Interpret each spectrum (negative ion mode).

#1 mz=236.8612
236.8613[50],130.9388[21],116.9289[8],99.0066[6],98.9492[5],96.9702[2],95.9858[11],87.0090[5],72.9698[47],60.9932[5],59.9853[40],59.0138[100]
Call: Reads as inorganic or metal-containing ion. Estimated probability 0.80. The spectrum may be mixed. Observed at 6.1 min. Energy setting: 77.

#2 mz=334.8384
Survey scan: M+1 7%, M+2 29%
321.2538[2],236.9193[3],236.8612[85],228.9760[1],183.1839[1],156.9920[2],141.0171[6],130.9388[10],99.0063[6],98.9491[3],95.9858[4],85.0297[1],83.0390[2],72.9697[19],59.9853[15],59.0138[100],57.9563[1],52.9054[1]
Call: Reads as inorganic or metal-containing ion. Estimated probability 0.80. Observed at 6.1 min. Energy setting: 77.

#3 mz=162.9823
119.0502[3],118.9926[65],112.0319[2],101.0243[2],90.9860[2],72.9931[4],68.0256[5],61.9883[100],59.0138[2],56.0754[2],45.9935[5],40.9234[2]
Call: Ion formula probably C3F5O2-. The call may need more than this one scan. Much of the strong signal is not assigned to this ion. The spectrum may be mixed. Observed at 6.1 min. Energy setting: 77.

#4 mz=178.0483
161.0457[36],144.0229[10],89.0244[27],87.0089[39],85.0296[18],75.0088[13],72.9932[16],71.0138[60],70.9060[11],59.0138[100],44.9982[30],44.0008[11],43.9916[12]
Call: Small ions: 161.0457 C6H9O5-, 89.0244 C3H5O3-, 87.0089 C3H3O3-, 85.0296 C4H5O2-, 75.0088 C2H3O3-, 72.9932 C2HO3-, 71.0138 C3H3O2-, 59.0138 C2H3O2-. Formula: undetermined. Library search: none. The spectrum may be mixed. Observed at 6.1 min. Energy setting: 77.

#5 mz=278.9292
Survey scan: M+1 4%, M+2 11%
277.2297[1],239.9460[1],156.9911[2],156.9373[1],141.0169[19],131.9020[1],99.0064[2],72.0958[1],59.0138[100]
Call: Probably not a sample metabolite as such: salt cluster ion, C4H6O8ClNaK-. Estimated probability 0.97. Observed at 6.1 min. Energy setting: 77.

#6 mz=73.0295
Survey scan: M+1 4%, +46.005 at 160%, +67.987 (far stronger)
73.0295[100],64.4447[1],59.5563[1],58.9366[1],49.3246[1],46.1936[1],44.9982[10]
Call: The ion is C3H5O2-. This scan alone may not settle the call. Estimated probability 0.98. Observed at 6.1 min. Energy setting: 77.
Possible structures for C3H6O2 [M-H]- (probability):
- propionate, CCC(=O)O 29%
- other 71%
Assigned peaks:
- m/z 44.9982 CHO2- (loss of C2H4)
- m/z 73.0295 C3H5O2- precursor

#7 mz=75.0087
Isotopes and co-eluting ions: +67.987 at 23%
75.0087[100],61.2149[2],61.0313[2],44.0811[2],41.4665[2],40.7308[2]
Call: The ion is C2H3O3-. This scan alone may not settle the call. Observed at 6.1 min. Energy setting: 77.

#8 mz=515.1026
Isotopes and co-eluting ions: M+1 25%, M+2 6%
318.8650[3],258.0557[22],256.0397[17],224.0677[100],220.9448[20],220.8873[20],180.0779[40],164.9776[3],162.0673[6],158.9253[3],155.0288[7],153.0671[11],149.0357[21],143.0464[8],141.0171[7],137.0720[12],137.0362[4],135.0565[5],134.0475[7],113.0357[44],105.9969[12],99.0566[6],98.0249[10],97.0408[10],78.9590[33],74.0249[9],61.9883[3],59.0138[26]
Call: Ion formula probably C18H23N6O8S2-. Estimated probability 0.56. Observed at 6.1 min. Energy setting: 77.
Assigned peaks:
- m/z 59.0138 C2H3O2-
- m/z 74.0249 C2H4NO2-
- m/z 97.0408 C4H5N2O-
- m/z 98.0249 C4H4NO2-
- m/z 99.0566 C4H7N2O-
- m/z 105.9969 C2H4NO2S-
- m/z 113.0357 C4H5N2O2-
- m/z 134.0475 C5H4N5-
- m/z 135.0565 C7H7N2O-
- m/z 137.0720 C7H9N2O-
- m/z 143.0464 C5H7N2O3-
- m/z 149.0357 C7H5N2O2-
- m/z 153.0671 C7H9N2O2-
- m/z 155.0288 C6H7N2OS-
- m/z 162.0673 C8H8N3O-
- m/z 180.0779 C8H10N3O2-
- m/z 224.0677 C9H10N3O4-

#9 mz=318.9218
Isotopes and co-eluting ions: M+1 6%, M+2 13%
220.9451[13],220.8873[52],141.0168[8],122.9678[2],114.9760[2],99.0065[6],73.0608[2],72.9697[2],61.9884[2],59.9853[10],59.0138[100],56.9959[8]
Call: Mass differences fit H3PO4 to 220.9451. Small ions: 59.0138 C2H3O2-. Formula: undetermined. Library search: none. Observed at 6.2 min. Energy setting: 77.

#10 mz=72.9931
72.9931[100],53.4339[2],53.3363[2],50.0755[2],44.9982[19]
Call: The ion is C2HO3-. Possibly formed in the source. Estimated probability 1.00. The spectrum may be mixed. Observed at 6.2 min. Energy setting: 77.
Assigned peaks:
- m/z 44.9982 CHO2- (loss of CO)
- m/z 72.9931 C2HO3- precursor

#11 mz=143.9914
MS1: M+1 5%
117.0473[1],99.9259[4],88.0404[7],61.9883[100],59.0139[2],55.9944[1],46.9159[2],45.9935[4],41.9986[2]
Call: Probably not a sample metabolite as such: salt cluster ion, C2H3NO5Na-. This scan alone may not settle the call. Estimated probability 0.95. Observed at 6.2 min. Energy setting: 77.

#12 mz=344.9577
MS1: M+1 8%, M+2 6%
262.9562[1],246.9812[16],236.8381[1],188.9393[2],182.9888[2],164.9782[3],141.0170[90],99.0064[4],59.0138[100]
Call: Mass differences fit H3PO4 to 246.9812. Small ions: 59.0138 C2H3O2-. Formula: undetermined. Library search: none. Observed at 6.2 min. Energy setting: 77.

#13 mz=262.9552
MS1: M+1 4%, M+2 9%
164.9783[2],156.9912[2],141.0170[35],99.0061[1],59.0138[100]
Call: Probably not a sample metabolite as such: salt cluster ion, C4H6O8ClNa2-. Estimated probability 0.97. Observed at 6.2 min. Energy setting: 77.

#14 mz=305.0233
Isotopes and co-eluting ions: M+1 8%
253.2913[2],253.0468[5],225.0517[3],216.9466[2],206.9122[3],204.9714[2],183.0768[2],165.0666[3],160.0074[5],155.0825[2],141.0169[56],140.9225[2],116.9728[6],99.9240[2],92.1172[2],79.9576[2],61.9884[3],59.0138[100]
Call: Probably not a sample metabolite as such: salt cluster ion, C8H12O8Na3-. This scan alone may not settle the call. Estimated probability 0.95. Observed at 6.2 min. Energy setting: 77.

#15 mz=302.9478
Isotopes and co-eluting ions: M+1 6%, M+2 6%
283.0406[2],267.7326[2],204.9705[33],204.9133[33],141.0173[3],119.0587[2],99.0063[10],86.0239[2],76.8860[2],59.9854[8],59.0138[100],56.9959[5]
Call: Mass differences fit H3PO4 to 204.9705. Small ions: 59.0138 C2H3O2-. Formula: undetermined. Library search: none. Observed at 6.2 min. Energy setting: 77.

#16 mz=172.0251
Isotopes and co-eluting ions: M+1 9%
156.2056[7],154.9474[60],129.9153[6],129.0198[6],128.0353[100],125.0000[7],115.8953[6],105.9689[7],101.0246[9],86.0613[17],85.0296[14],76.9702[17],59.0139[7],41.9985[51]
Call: Ion C6H6NO5-, likely [M-H]- of C6H7NO5; structure open. Estimated probability 0.79. Observed at 6.2 min. Energy setting: 77.
Assigned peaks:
- m/z 41.9985 CNO-
- m/z 59.0139 C2H3O2-
- m/z 85.0296 C4H5O2- (loss of C2HNO3)
- m/z 101.0246 C4H5O3- (loss of C2HNO2)
- m/z 128.0353 C5H6NO3- (loss of CO2)
- m/z 129.0198 C5H5O4- (loss of HNCO)

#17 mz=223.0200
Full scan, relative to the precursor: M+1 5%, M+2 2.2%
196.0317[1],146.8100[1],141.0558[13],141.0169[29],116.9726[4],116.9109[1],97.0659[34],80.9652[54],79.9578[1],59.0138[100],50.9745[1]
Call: Probably not a sample metabolite as such: salt cluster ion, C6H9O6Na2-. Estimated probability 0.97. Observed at 6.3 min. Energy setting: 77.

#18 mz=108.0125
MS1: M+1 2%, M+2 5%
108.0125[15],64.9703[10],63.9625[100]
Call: [M-H]- of C2H7NO2S, probably Hypotaurine, NCCS(=O)O. Estimated probability 0.72. Observed at 6.3 min. Energy setting: 77.
Possible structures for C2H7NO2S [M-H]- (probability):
- Hypotaurine, NCCS(=O)O 72%
- [methyl(sulfino)amino]methane, CN(C)S(=O)O 13%
- CCN[SH](=O)=O 3%
- other 12%
Assigned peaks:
- m/z 64.9703 HO2S- (loss of C2H5N)
- m/z 108.0125 C2H6NO2S- precursor

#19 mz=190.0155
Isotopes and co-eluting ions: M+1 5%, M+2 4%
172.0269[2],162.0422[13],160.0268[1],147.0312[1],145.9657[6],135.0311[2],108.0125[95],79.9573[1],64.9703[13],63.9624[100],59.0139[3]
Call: Ion formula probably C4H7F3NO2S-. Estimated probability 0.57. Observed at 6.3 min. Energy setting: 77.
Possible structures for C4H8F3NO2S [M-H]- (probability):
- 2,2,2-trifluoro-N,N-dimethylethanesulfonamide, CN(C)S(=O)(=O)CC(F)(F)F 11%
- CN(C)S(=O)(=O)C(F)C(F)F (in silico) 7%
- other 82%
Assigned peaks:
- m/z 64.9703 HO2S-
- m/z 108.0125 C2H6NO2S- (loss of C2HF3)

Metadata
Organism: Mus musculus
Mass spectrometer: Thermo orbitrap exploris 240
Preparation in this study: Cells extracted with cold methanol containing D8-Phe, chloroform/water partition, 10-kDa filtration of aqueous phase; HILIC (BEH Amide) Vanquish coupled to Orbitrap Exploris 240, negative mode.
Genotype: control (empty vector)
Time: 6 h
Treatment: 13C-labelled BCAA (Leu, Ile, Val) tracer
Material: differentiated brown adipocytes
Sample: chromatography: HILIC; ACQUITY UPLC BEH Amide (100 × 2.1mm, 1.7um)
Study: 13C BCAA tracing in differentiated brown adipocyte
